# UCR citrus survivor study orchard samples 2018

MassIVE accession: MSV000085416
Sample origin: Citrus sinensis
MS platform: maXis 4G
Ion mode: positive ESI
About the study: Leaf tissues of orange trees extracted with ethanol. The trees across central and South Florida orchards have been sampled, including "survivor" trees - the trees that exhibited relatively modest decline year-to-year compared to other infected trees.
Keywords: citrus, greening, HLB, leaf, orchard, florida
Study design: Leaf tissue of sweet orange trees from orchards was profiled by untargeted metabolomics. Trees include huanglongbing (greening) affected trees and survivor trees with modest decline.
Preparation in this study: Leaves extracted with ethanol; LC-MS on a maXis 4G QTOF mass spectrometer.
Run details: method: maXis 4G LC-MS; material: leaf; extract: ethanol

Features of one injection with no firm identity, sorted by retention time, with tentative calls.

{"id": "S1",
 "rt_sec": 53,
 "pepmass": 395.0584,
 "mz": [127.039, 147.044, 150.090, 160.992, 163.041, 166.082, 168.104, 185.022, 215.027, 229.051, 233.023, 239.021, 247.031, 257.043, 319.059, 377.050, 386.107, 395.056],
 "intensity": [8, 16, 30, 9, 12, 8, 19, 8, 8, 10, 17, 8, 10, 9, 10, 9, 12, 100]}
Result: By mass alone: 127.039 C6H7O3+.

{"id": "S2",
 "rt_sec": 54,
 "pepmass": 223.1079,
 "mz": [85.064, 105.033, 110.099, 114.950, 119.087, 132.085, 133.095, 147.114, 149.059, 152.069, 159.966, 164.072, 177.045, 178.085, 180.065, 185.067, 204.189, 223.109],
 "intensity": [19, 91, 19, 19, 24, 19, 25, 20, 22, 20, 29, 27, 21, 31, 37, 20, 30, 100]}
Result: Best ion formula, uncertain: C11H15N2O3+. Some main peaks are unassigned, so the spectrum may be mixed.

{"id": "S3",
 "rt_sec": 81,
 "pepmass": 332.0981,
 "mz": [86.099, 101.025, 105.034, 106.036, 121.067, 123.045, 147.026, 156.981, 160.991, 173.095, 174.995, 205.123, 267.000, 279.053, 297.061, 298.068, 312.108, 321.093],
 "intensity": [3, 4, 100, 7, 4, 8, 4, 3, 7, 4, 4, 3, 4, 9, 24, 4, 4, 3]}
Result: Ion C13H18NO9+, likely [M+NH4]+ of C13H14O9; structure open. A better scan would help confirm this.
Structure candidates for C13H14O9 [M+NH4]+, most likely first: 0.45 2-benzoyloxy-3,4,5-trihydroxyhexanedioic acid, O=C(OC(C(=O)O)C(O)C(O)C(O)C(=O)O)c1ccccc1; 0.04 O=C(OC(C(O)C(=O)O)C(O)C(O)C(=O)O)c1ccccc1 (in silico); 0.51 not listed
Peak assignments: 105.034 C7H5O+; 123.045 C7H7O2+; 297.061 C13H13O8+ loss of H2O + NH3
